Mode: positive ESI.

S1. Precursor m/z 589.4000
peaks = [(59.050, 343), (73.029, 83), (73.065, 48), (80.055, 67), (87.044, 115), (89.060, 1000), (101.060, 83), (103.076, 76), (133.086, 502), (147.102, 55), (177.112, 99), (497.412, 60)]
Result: By mass alone: 147.102 C7H15O3+, 101.060 C5H9O2+, 89.060 C4H9O2+, 87.044 C4H7O2+, 73.029 C3H5O2+, 59.050 C3H7O+. No confident formula. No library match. RT 199 s.

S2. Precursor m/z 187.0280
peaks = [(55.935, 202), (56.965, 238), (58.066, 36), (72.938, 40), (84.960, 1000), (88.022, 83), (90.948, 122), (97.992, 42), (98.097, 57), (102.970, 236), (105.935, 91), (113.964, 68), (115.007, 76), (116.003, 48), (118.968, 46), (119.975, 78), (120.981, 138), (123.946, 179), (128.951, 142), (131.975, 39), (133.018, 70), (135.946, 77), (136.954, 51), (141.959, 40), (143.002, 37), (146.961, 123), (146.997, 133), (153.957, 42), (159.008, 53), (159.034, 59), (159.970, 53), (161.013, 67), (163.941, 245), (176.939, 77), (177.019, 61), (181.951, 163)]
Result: Likely inorganic or metal-containing ion. RT 27 s.

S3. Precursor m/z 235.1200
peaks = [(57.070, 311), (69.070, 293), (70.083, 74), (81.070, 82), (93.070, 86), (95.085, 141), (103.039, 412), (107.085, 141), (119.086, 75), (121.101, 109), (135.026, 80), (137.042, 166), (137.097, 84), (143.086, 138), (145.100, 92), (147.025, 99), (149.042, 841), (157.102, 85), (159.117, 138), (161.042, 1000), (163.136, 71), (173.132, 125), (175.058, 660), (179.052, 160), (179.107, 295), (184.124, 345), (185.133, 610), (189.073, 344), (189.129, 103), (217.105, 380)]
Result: By mass alone: 159.117 C12H15+, 157.102 C12H13+, 143.086 C11H11+, 119.086 C9H11+, 107.085 C8H11+, 95.085 C7H11+, 93.070 C7H9+, 81.070 C6H9+, 69.070 C5H9+, 57.070 C4H9+. No confident formula. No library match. RT 194 s.

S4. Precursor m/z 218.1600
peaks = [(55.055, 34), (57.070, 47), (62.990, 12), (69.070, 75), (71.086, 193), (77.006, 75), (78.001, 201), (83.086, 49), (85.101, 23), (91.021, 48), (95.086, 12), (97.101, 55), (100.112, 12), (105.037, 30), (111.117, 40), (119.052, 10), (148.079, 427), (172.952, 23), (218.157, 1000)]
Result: No confident formula. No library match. RT 207 s.

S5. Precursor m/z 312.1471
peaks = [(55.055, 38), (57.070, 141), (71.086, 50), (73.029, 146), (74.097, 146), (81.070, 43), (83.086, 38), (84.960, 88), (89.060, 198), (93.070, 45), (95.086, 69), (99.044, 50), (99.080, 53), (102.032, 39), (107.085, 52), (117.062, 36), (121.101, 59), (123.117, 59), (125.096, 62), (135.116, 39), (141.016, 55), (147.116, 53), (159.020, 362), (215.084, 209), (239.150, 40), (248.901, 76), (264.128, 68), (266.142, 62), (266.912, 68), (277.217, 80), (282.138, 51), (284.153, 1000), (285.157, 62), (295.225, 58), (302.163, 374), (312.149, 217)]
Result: Neutral losses: CO to 284.153. By mass alone: 147.116 C11H15+, 123.117 C9H15+, 121.101 C9H13+, 107.085 C8H11+, 95.086 C7H11+, 89.060 C4H9O2+, 74.097 C4H12N+, 73.029 C3H5O2+, 57.070 C4H9+. No confident formula. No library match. RT 201 s.

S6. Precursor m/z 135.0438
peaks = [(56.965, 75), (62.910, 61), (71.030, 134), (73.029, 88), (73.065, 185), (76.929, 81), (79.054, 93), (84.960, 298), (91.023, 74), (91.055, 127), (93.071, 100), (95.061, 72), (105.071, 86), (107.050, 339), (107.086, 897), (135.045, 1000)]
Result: Tentative composition C8H7O2+. May be an in-source fragment. RT 159 s.

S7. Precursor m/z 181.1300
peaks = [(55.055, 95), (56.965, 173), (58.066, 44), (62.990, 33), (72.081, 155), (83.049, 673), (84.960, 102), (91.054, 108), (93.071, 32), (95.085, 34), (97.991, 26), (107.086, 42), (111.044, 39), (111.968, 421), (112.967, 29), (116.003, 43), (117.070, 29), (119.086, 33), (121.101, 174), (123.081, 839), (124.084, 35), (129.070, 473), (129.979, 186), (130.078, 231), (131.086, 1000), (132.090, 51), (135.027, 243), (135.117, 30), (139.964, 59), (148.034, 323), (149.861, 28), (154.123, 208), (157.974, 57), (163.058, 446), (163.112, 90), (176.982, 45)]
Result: By mass alone: 72.081 C4H10N+, 55.055 C4H7+. No confident formula. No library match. RT 137 s.

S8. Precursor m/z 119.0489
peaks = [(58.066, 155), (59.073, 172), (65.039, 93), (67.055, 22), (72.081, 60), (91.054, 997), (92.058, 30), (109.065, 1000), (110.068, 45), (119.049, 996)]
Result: Composition C8H7O+; not identified further. RT 191 s.

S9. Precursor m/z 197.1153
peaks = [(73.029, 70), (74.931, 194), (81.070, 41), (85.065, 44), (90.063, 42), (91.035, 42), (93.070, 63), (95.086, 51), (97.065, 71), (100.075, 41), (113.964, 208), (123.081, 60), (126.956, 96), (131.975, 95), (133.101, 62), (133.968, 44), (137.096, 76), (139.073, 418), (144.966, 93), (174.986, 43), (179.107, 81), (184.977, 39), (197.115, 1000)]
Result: By mass alone: 133.101 C10H13+, 123.081 C8H11O+, 93.070 C7H9+, 73.029 C3H5O2+. No confident formula. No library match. RT 105 s.

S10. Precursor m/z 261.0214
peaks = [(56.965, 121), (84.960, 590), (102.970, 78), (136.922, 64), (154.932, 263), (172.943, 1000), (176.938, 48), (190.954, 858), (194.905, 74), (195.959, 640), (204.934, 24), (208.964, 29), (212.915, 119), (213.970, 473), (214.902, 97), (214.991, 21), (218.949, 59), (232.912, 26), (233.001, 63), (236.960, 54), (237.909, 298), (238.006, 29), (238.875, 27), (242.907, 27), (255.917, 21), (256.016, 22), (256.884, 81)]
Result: Likely inorganic or metal-containing ion. RT 24 s.

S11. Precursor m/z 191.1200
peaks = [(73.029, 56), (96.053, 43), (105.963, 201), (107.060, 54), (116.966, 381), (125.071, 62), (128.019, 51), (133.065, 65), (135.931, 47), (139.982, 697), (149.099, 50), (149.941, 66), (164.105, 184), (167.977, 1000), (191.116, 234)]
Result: By mass alone: 125.071 C6H9N2O+, 107.060 C6H7N2+. No confident formula. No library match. RT 128 s.

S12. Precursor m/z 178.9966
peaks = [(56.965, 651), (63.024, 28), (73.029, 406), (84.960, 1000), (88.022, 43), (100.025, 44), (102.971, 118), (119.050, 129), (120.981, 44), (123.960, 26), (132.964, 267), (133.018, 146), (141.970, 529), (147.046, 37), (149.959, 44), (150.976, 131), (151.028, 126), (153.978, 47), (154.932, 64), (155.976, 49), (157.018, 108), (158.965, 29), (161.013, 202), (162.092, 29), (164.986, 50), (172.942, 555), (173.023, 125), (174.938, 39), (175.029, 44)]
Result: Likely inorganic or metal-containing ion. RT 25 s.

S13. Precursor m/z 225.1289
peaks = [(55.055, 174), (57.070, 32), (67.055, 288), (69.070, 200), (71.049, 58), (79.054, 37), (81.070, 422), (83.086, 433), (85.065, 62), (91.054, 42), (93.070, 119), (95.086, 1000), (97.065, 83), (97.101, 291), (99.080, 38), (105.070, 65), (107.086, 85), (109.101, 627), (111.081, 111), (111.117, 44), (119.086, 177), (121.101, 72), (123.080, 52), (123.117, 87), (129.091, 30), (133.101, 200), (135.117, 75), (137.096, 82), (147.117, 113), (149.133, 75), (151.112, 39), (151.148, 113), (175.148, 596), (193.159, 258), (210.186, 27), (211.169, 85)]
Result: Tentative composition C11H22NaOS+. Another ion of the same compound would help confirm this. RT 196 s.
Annotated peaks: 151.148 C11H19+ | 149.133 C11H17+ | 135.117 C10H15+ | 123.117 C9H15+ | 121.101 C9H13+ | 111.117 C8H15+ | 111.081 C7H11O+ | 109.101 C8H13+ | 107.086 C8H11+ | 97.101 C7H13+ | 97.065 C6H9O+ | 95.086 C7H11+ | 93.070 C7H9+ | 85.065 C5H9O+ | 83.086 C6H11+ | 81.070 C6H9+ | 71.049 C4H7O+ | 69.070 C5H9+ | 67.055 C5H7+ | 55.055 C4H7+

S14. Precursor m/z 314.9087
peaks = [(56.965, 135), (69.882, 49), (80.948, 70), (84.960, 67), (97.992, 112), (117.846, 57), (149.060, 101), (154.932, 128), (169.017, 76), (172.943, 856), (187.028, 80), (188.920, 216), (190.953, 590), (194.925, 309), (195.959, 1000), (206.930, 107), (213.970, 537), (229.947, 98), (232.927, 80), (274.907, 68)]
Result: Likely inorganic or metal-containing ion. RT 32 s.

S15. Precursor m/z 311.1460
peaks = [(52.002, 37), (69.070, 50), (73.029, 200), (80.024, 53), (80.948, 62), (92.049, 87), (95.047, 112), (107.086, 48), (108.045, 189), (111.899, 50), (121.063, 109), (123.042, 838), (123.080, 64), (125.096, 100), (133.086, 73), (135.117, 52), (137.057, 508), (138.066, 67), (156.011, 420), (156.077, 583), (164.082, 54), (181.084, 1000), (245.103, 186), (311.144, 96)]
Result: Possibly a dimer of the ion at 156.077. By mass alone: 156.077 C6H10N3O2+, 138.066 C6H8N3O+, 135.117 C10H15+, 125.096 C8H13O+, 108.045 C6H6NO+, 92.049 C6H6N+, 80.024 C3H2N3+, 73.029 C3H5O2+. No confident formula. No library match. RT 169 s.

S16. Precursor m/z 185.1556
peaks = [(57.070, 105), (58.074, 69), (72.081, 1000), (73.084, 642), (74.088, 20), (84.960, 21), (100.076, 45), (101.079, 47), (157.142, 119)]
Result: Tentative composition C10H19N2O+. The selected precursor is its M+2 isotope peak. RT 151 s.

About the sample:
Source given for the study: environmental samples
Acquired on: Q Exactive
Preparation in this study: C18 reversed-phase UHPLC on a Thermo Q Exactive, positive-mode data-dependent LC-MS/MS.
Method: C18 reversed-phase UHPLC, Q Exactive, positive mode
Project: EMP 500 Metabolomics
